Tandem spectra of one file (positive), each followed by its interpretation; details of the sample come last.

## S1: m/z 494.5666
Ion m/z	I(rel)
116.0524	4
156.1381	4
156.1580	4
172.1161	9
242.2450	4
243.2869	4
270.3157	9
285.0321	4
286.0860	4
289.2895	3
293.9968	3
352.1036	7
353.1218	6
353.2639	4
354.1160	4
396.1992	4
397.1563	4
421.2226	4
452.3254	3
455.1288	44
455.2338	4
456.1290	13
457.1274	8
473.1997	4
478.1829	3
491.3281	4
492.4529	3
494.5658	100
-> Ion formula probably C34H72N+. A better scan would help confirm this. Observed at 12.7 min.

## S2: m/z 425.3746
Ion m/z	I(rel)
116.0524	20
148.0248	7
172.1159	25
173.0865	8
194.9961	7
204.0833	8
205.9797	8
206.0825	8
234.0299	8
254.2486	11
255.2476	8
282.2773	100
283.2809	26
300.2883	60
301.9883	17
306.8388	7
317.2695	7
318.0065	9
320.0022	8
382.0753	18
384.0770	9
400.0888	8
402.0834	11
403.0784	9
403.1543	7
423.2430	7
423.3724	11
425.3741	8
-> C25H49N2O3+; most likely C25H48N2O3 as [M+H]+. No structure assigned. Observed at 12.7 min.
Chance of each structure for C25H48N2O3 [M+H]+: 14% O=C(O)CCCCCCCCCCCCCCCCCNC(=O)NC1CCCCC1 (in silico) | 8% ethyl 16-(cyclohexylcarbamoylamino)hexadecanoate, CCOC(=O)CCCCCCCCCCCCCCCNC(=O)NC1CCCCC1 | 78% none of these
Fragment ions: m/z 254.2486 C16H32NO+ | m/z 282.2773 C18H36NO+ | m/z 300.2883 C18H38NO2+ | m/z 425.3741 C25H49N2O3+ (precursor)

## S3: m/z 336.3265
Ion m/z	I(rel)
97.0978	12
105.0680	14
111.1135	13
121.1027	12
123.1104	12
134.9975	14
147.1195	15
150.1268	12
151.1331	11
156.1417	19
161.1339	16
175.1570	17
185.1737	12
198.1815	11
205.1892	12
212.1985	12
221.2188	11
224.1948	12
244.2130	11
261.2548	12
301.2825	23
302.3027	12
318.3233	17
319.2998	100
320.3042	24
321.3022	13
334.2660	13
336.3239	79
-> Ion formula probably C22H42NO+. A better scan would help confirm this. Observed at 12.8 min.

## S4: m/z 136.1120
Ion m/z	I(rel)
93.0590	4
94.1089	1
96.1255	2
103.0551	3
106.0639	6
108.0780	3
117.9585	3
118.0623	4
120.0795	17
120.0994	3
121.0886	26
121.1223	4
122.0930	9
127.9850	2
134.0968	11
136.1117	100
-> Ion formula C9H14N+; adduct and structure open. A better scan would help confirm this. Observed at 12.8 min.
Fragment ions: m/z 106.0639 C7H8N+ loss of C2H6 | m/z 120.0795 C8H10N+ loss of CH4 | m/z 136.1117 C9H14N+ (precursor)

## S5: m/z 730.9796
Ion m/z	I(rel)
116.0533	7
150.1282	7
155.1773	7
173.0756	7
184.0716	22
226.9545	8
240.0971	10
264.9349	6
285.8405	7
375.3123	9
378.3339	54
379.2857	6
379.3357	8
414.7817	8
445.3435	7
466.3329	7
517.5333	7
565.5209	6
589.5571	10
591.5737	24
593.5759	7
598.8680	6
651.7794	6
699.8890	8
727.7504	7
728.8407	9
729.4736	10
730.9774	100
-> Fragments with one fitting formula: 155.1773 C11H23+, 150.1282 C10H16N+. Observed at 12.8 min.

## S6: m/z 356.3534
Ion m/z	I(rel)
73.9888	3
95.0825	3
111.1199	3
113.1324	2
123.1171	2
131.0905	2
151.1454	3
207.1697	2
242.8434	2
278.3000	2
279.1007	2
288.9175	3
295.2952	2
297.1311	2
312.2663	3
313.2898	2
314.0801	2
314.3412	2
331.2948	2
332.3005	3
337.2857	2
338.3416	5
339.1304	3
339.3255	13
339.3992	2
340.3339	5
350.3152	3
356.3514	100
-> C22H46NO2+; most likely C22H45NO2 as [M+H]+. No structure assigned. Observed at 12.8 min.

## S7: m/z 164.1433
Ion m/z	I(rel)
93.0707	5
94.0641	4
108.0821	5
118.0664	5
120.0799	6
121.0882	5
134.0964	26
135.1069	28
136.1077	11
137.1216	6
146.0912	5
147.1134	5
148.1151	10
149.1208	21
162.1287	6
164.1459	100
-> Fragments with one fitting formula: 108.0821 C7H10N+, 93.0707 C7H9+. Observed at 13.0 min.

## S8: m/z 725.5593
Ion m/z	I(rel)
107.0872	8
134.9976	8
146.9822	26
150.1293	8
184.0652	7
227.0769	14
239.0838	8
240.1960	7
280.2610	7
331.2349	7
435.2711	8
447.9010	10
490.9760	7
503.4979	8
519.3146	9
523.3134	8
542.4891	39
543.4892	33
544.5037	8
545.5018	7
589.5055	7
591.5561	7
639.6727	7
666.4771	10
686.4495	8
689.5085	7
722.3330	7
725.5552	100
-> Tentatively the lipid SM 36:4;O2 (C41H77N2O6P, [M+H]+). A better scan would help confirm this. Observed at 13.0 min.
Fragment ions: m/z 107.0872 C8H11+ | m/z 146.9822 C4H4O4P+ | m/z 227.0769 C6H16N2O5P+ | m/z 240.1960 C14H26NO2+ | m/z 280.2610 C18H34NO+ | m/z 666.4771 C38H69NO6P+ loss of C3H9N | m/z 725.5552 C41H78N2O6P+ (precursor)

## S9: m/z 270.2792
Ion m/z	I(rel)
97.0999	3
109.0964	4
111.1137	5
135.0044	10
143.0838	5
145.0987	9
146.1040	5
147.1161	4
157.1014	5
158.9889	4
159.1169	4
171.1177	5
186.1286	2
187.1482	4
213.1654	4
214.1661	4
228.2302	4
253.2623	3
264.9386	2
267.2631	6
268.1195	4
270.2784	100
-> Ion formula probably C17H36NO+. A better scan would help confirm this. Observed at 13.0 min.

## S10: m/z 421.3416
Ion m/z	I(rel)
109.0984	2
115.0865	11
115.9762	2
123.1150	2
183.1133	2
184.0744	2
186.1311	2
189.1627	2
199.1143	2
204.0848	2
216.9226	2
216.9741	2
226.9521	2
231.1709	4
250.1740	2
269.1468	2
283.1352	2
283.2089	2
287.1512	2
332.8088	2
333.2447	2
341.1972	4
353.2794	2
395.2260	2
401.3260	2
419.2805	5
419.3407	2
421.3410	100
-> Precursor loses C5H8 to 353.2794. Fragments with one fitting formula: 115.0865 C5H11N2O+. Observed at 13.1 min.

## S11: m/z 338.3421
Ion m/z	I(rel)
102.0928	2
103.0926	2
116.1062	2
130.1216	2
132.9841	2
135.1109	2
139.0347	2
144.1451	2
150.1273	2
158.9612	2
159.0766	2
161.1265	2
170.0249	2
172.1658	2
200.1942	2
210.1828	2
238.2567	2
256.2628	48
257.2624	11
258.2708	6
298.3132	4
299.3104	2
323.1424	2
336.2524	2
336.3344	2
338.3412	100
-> Ion formula probably C22H44NO+. A better scan would help confirm this. Observed at 13.1 min.
Fragment ions: m/z 102.0928 C5H12NO+ | m/z 116.1062 C6H14NO+ | m/z 130.1216 C7H16NO+ | m/z 210.1828 C13H24NO+ | m/z 256.2628 C16H34NO+ loss of C6H10 | m/z 298.3132 C19H40NO+ loss of C3H4 | m/z 338.3412 C22H44NO+ (precursor)

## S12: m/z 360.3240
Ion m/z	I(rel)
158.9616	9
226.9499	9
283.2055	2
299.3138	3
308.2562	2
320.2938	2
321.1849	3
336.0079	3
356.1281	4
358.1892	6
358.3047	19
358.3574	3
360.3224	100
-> Ion formula probably C22H43NNaO+. This ion alone may not settle the call. Observed at 13.1 min.

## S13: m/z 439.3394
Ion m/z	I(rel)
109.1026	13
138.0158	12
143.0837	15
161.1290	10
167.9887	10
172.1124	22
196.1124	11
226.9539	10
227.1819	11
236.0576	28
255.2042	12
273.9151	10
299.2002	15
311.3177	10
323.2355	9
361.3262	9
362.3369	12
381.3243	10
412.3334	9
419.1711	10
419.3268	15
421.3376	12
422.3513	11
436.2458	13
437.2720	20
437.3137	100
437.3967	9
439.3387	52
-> Precursor loses HF to 419.3268. Fragments with one fitting formula: 109.1026 C8H13+. Observed at 13.1 min.

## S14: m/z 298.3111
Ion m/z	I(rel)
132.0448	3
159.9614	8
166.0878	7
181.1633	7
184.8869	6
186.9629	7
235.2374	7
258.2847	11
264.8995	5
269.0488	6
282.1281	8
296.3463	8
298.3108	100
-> Ion formula probably C19H40NO+. A better scan would help confirm this. Observed at 13.1 min.

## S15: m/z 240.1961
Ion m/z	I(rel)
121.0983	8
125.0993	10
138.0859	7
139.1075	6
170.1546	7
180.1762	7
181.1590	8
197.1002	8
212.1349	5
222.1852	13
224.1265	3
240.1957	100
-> Ion formula probably C14H26NO2+. Observed at 13.1 min.

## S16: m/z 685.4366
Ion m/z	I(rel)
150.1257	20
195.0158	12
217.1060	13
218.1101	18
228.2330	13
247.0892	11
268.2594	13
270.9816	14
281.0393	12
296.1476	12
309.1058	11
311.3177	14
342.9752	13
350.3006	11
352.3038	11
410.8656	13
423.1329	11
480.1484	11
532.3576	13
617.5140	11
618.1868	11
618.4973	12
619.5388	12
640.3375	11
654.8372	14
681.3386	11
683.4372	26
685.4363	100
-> Ion formula C42H63NaO4P+; adduct and structure open. This ion alone may not settle the call. Some main peaks are unassigned, so the spectrum may be mixed. Observed at 13.1 min.

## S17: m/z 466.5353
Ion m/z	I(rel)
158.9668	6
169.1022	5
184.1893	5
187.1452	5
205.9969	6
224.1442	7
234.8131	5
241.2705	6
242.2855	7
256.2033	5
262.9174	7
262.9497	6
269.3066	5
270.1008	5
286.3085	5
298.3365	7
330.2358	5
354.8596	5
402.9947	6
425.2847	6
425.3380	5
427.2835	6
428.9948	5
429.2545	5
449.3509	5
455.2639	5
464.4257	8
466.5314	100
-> Ion formula probably C32H68N+. A better scan would help confirm this. Observed at 13.2 min.

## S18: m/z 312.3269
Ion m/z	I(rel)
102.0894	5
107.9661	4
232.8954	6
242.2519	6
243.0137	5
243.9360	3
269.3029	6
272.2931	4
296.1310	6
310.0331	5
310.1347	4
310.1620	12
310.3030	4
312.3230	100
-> Ion formula probably C20H42NO+. A better scan would help confirm this. Observed at 13.2 min.

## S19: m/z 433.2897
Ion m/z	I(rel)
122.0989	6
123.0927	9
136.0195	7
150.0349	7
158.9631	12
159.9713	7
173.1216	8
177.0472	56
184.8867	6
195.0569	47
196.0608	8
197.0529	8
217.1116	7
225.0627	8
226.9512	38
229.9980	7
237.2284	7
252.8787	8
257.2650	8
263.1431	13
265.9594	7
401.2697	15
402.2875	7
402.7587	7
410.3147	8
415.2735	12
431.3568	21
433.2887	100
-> Ion formula C25H41N2O2S+; adduct and structure open. A better scan would help confirm this. Observed at 13.3 min.

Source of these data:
Source given for the study: mixed oral bacterial isolates
Acquired on: maXis
Material: biofilm extract
Project: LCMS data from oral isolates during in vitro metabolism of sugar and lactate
